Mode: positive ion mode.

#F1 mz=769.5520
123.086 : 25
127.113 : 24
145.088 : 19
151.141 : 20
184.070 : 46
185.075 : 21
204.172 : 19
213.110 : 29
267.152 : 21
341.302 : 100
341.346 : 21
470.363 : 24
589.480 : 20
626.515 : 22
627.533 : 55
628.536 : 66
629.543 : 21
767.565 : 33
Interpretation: Mass differences fit C2H8NO4P to 628.536. Retention 11.9 min.

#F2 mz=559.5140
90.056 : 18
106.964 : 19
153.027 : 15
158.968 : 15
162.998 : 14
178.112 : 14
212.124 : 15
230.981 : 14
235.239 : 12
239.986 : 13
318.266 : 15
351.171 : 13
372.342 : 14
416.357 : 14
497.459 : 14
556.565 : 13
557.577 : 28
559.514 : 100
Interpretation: Best ion formula, uncertain: C34H68N2NaO2+. This ion alone may not settle the call. Some main peaks are unassigned, so the spectrum may be mixed. Retention 12.3 min.

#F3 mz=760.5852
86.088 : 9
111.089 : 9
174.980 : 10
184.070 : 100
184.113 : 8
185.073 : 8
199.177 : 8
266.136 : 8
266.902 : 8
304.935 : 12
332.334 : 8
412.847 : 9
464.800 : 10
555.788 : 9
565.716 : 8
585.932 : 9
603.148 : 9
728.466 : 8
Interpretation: Composition C42H83NO8P+; not identified further. Retention 13.5 min.

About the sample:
Species named by the depositors: Homo sapiens
Acquired on: maXis
Preparation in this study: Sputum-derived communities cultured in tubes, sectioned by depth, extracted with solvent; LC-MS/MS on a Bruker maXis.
This injection: material: sputum culture section
Study: 3D WinCF Tubes
Tags: cystic fibrosis
MassIVE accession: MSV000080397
